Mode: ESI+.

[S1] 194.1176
194.118   999 precursor
135.044   436 C8H7O2+
58.066   142 C3H8N+
109.959   110
107.960   94
161.012   62
89.060   42
136.047   40
113.964   35
148.039   34
151.950   34
153.949   29
177.164   24
171.959   24
59.050   22 C3H7O+
107.049   22 C7H7O+
169.961   22
147.015   20
108.961   18
147.064   17
177.089   16
149.096   16
107.086   16
170.973   15
121.101   15
70.065   15
131.974   15
105.070   15
-> C11H16NO2+; most likely C11H15NO2 as [M+H]+. No structure assigned. Confidence 0.87. Retention 97 s.

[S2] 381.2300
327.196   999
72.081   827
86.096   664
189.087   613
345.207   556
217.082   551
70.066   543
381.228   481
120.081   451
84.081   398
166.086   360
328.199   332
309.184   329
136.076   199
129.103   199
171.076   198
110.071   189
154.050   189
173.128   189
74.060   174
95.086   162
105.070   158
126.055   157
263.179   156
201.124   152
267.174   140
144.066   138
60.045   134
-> Fragments with one fitting formula: 144.066 C6H10NO3+, 120.081 C8H10N+, 105.070 C8H9+, 95.086 C7H11+, 86.096 C5H12N+, 84.081 C5H10N+, 74.060 C3H8NO+, 72.081 C4H10N+, 70.066 C4H8N+, 60.045 C2H6NO+. Often a marker: 120.081 (phenylalanine immonium), 86.096 (leucine or isoleucine immonium), 84.081 (lysine or pipecolate immonium); isomers are possible. No formula scored well. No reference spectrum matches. Retention 91 s.

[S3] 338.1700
338.170   999 precursor
86.097   334 C5H12N+
164.071   290 C9H10NO2+
182.081   228 C9H12NO3+
84.081   186 C5H10N+
70.066   182 C4H8N+
72.081   168 C4H10N+
145.098   162 C6H13N2O2+
101.060   151 C5H9O2+
173.092   148 C7H13N2O3+
120.081   140 C8H10N+
238.119   131 C11H16N3O3+
55.055   78 C4H7+
100.076   75 C5H10NO+
206.084   74 C14H10N2+•
74.060   73 C3H8NO+
154.086   70 C8H12NO2+
129.102   62 C6H13N2O+
166.087   62 C9H12NO2+
136.076   56 C8H10NO+
84.045   51 C4H6NO+
110.071   49 C5H8N3+
110.060   49 C6H8NO+
116.070   48 C5H10NO2+
56.050   47 C3H6N+
176.082   46 C9H10N3O+
127.087   40 C6H11N2O+
83.061   40 C4H7N2+
-> C16H24N3O5+; most likely C16H23N3O5 as [M+H]+. No structure assigned. Confidence 0.87. Retention 93 s.

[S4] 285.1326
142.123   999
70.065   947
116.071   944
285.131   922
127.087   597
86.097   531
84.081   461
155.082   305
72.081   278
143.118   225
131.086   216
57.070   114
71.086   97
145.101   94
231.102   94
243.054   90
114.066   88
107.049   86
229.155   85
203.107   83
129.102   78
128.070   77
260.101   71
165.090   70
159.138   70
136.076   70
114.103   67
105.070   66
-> Fragments with one fitting formula: 145.101 C11H13+, 131.086 C10H11+, 116.071 C5H10NO2+, 105.070 C8H9+, 86.097 C5H12N+, 84.081 C5H10N+, 72.081 C4H10N+, 71.086 C5H11+, 70.065 C4H8N+, 57.070 C4H9+. Often a marker: 86.097 (leucine or isoleucine immonium), 84.081 (lysine or pipecolate immonium), 70.065 (proline immonium); isomers are possible. No formula scored well. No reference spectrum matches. Retention 94 s.

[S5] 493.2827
493.282   999 precursor
112.112   332 C7H14N+
129.139   225 C7H17N2+
155.118   183 C8H15N2O+
98.096   164 C6H12N+
84.081   158 C5H10N+
265.085   140 C17H13O3+
251.071   70 C16H11O3+
72.081   64 C4H10N+
212.176   58 C11H22N3O+
124.087   57 C6H10N3+
198.160   54 C10H20N3O+
100.075   50 C5H10NO+
251.109   48
343.257   45
86.097   43 C5H12N+
70.065   42 C4H8N+
300.206   42 C18H26N3O+
266.765   41
84.044   37 C4H6NO+
64.991   31
-> Tentatively O=C1C2c3cc(ccc3OC2c2ccc(O)cc2)C2CC(O)=NCCCN1CCCCNCCCN2 or a related isomer (C28H36N4O4, [M+H]+). Confidence 0.52. Retention 91 s.
Chance of each structure for C28H36N4O4 [M+H]+: O=C1C2c3cc(ccc3OC2c2ccc(O)cc2)C2CC(O)=NCCCN1CCCCNCCCN2 (0.36); O=C1CC2NCCCNCCCCN(CCCN1)C(=O)C1c3c(cccc32)OC1c1ccc(O)cc1 (0.12); O=C1CC2NCCCNCCCCN(CCCN1)C(=O)C=Cc1ccc(O)c(c1)Oc1ccc2cc1 (0.09); O=C1CC2NCCCCNCCCN(CCCN1)C(=O)C1c3cc2ccc3OC1c1ccc(O)cc1 (0.06); something else (0.37)

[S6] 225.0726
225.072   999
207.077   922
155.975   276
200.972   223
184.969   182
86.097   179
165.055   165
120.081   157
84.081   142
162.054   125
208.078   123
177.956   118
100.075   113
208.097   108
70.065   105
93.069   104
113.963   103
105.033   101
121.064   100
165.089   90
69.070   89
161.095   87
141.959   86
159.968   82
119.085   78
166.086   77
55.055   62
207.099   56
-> Fragments with one fitting formula: 93.069 C7H9+, 69.070 C5H9+, 55.055 C4H7+. No formula scored well. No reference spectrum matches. Retention 96 s.

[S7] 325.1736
325.176   999 precursor
207.113   896 C11H15N2O2+
208.116   126
101.060   114 C5H9O2+
55.055   66 C4H7+
189.103   57 C11H13N2O+
225.124   57 C11H17N2O3+
107.060   40 C6H7N2+
86.097   39 C5H12N+
84.081   26
306.181   25
82.065   23
186.112   23
83.049   22
70.066   21
-> Best ion formula, uncertain: C16H25N2O5+. A better scan would help confirm this. Confidence 0.52. Retention 98 s.

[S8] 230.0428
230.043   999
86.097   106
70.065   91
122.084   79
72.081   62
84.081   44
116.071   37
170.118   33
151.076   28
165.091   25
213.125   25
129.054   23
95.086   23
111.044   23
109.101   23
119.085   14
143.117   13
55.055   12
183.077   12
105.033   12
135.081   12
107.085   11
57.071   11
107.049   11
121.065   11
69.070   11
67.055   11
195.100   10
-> Best ion formula, uncertain: C10H9NNaO4+. This ion alone may not settle the call. Retention 96 s.

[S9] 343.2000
343.199   999 precursor
86.097   160 C5H12N+
70.066   117 C4H8N+
72.081   97 C4H10N+
114.055   79 C5H8NO2+
84.081   68 C5H10N+
146.093   57 C5H12N3O2+
133.014   45
140.069   40 C5H8N4O+•
178.073   33 C9H10N2O2+•
116.071   32 C5H10NO2+
129.103   32 C6H13N2O+
226.119   31 C10H16N3O3+
130.086   31 C6H12NO2+
98.060   29 C5H8NO+
180.052   28 C8H8N2O3+•
89.060   25 C4H9O2+
211.108   24 C10H15N2O3+
182.068   15
320.009   15
201.159   15 C10H21N2O2+
213.088   14 C9H13N2O4+
114.092   14 C6H12NO+
324.191   13
183.150   13 C10H19N2O+
200.139   13 C9H18N3O2+
131.118   13 C6H15N2O+
320.996   13
-> C15H27N4O5+; most likely C15H26N4O5 as [M+H]+. No structure assigned. A better scan would help confirm this. Confidence 0.81. Retention 96 s.
Chance of each structure for C15H26N4O5 [M+H]+: Asn-Ile-Pro, CCC(C)C(NC(=O)C(N)CC(N)=O)C(=O)N1CCCC1C(=O)O (0.10); Asn-Leu-Pro, CC(C)CC(NC(=O)C(N)CC(N)=O)C(=O)N1CCCC1C(=O)O (0.05); something else (0.85)

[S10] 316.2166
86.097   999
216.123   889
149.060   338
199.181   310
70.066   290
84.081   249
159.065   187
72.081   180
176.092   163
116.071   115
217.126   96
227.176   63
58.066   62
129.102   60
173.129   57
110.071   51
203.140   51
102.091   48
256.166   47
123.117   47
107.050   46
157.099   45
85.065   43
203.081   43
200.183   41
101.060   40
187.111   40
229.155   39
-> Fragments with one fitting formula: 116.071 C5H10NO2+, 86.097 C5H12N+, 84.081 C5H10N+, 72.081 C4H10N+, 70.066 C4H8N+, 58.066 C3H8N+. Often a marker: 86.097 (leucine or isoleucine immonium), 84.081 (lysine or pipecolate immonium), 70.066 (proline immonium); isomers are possible. No formula scored well. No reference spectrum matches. Retention 91 s.

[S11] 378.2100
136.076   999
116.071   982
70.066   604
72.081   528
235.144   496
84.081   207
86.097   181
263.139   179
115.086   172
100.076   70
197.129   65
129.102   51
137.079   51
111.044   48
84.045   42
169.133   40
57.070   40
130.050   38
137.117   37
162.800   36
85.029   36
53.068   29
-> Fragments with one fitting formula: 116.071 C5H10NO2+, 115.086 C5H11N2O+, 86.097 C5H12N+, 84.081 C5H10N+, 72.081 C4H10N+, 70.066 C4H8N+. Often a marker: 86.097 (leucine or isoleucine immonium), 84.081 (lysine or pipecolate immonium), 70.066 (proline immonium); isomers are possible. No formula scored well. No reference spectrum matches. Retention 94 s.

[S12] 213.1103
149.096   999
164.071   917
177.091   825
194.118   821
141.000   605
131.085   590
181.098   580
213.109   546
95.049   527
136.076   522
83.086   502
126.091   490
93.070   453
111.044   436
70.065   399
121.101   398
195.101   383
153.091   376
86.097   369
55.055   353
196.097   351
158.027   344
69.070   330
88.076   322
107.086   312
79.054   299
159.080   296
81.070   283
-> Fragments with one fitting formula: 107.086 C8H11+, 93.070 C7H9+, 88.076 C4H10NO+, 83.086 C6H11+, 70.065 C4H8N+, 69.070 C5H9+, 55.055 C4H7+. Often a marker: 70.065 (proline immonium); isomers are possible. No formula scored well. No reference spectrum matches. Retention 92 s.

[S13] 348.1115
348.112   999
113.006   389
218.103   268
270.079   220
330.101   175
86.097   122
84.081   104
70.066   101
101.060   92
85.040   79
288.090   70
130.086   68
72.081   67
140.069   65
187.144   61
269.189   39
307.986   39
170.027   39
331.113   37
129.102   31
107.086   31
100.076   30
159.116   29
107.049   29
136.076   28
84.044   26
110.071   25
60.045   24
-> Mass differences fit H2O to 330.101, C2H4O2 to 288.090. Fragments with one fitting formula: 159.116 C12H15+, 107.086 C8H11+, 86.097 C5H12N+, 85.040 C3H5N2O+, 84.081 C5H10N+, 84.044 C4H6NO+, 72.081 C4H10N+, 70.066 C4H8N+, 60.045 C2H6NO+. Often a marker: 86.097 (leucine or isoleucine immonium), 84.081 (lysine or pipecolate immonium), 70.066 (proline immonium); isomers are possible. Tentative formulas, best first: C15H18N5O3S+, score 0.24. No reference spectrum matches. Retention 96 s.

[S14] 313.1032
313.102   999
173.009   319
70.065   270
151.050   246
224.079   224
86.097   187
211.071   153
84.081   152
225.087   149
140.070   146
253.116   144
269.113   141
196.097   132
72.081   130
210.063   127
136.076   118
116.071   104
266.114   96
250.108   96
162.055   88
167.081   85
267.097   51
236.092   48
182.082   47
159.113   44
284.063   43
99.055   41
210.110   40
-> Best ion formula, uncertain: C14H13N6O3+. A better scan would help confirm this. Retention 97 s.

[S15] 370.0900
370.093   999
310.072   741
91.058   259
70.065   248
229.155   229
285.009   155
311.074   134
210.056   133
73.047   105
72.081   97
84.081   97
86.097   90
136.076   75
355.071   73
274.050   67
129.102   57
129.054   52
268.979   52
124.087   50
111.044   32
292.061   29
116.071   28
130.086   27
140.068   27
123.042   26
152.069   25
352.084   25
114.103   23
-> Fragments with one fitting formula: 86.097 C5H12N+, 84.081 C5H10N+, 72.081 C4H10N+, 70.065 C4H8N+. Often a marker: 70.065 (proline immonium); isomers are possible. Tentative formulas, best first: C20H17FNO3S+, score 0.08. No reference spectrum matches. Retention 98 s.

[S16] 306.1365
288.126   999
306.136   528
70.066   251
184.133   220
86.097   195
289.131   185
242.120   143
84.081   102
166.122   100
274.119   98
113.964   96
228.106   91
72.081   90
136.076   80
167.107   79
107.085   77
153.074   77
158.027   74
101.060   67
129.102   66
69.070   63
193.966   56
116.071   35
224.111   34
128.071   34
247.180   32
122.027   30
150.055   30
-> Mass differences fit H2O to 288.126, CH2O2 + H2O to 242.120. Tentative formulas, best first: C13H24NO5S+, score 0.79. The first would be C13H23NO5S as [M+H]+. If C13H24NO5S+: peaks explained: 288.126 C13H22NO4S+, 242.120 C12H20NO2S+, 228.106 C11H18NO2S+, 184.133 C10H18NO2+, 167.107 C10H15O2+, 166.122 C10H16NO+, 158.027 C6H8NO2S+, 153.074 C9H13S+, 136.076 C8H10NO+, 113.964 C3NO2S+, 107.085 C8H11+, 101.060 C5H9O2+, 86.097 C5H12N+, 84.081 C5H10N+, 72.081 C4H10N+, 70.066 C4H8N+, 69.070 C5H9+. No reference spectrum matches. Retention 94 s.

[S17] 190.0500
162.055   999 C9H8NO2+
163.059   110
105.963   108
149.953   33
87.044   31
167.977   31
134.060   26
148.039   24
167.963   23
137.096   23
121.966   22
-> Tentatively Kynurenic acid, O=C(O)c1cc(=O)c2ccccc2[nH]1 or a related isomer (C10H7NO3, [M+H]+). Confidence 0.54. Retention 97 s.
Chance of each structure for C10H7NO3 [M+H]+: Kynurenic acid, O=C(O)c1cc(=O)c2ccccc2[nH]1 (0.27); 8-hydroxy-2-quinolinecarboxylic acid, O=C(O)c1ccc2cccc(O)c2n1 (0.05); something else (0.68)

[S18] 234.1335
104.071   999 C4H10NO2+
234.133   117 precursor
216.124   107 C10H18NO4+
202.108   104 C9H16NO4+
184.097   65 C9H14NO3+
179.107   63
88.039   62 C3H6NO2+
86.097   56 C5H12N+
57.070   55 C4H9+
130.050   55 C5H8NO3+
72.045   53 C3H6NO+
85.065   49 C5H9O+
151.076   47 C9H11O2+
105.074   47
146.117   39
87.044   38
124.076   38
217.107   38
103.075   37
116.034   36
90.055   33
84.081   33
198.113   31
95.086   28
95.049   28
197.081   27
70.066   26
169.087   25
-> Tentatively Methyl pantothenate, COC(=O)CCNC(=O)C(O)C(C)(C)CO (C10H19NO5, [M+H]+). Class: Carboxylic acids and derivatives. Confidence 0.63. Retention 97 s.
Chance of each structure for C10H19NO5 [M+H]+: Methyl pantothenate, COC(=O)CCNC(=O)C(O)C(C)(C)CO (0.63); something else (0.37)

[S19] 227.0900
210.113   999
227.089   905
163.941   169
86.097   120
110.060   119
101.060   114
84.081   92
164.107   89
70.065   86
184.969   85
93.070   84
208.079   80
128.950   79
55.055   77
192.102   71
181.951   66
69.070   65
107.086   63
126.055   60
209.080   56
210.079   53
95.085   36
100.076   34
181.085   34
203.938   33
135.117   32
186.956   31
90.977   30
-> Fragments with one fitting formula: 107.086 C8H11+, 93.070 C7H9+, 84.081 C5H10N+, 70.065 C4H8N+, 69.070 C5H9+, 55.055 C4H7+. No formula scored well. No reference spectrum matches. Retention 94 s.

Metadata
Species: Rattus norvegicus
MS platform: Q Exactive
Preparation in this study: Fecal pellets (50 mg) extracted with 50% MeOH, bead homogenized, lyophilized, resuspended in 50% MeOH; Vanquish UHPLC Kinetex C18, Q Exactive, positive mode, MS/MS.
Sample metadata: material: feces
Dataset: ONR RatStudy
Repository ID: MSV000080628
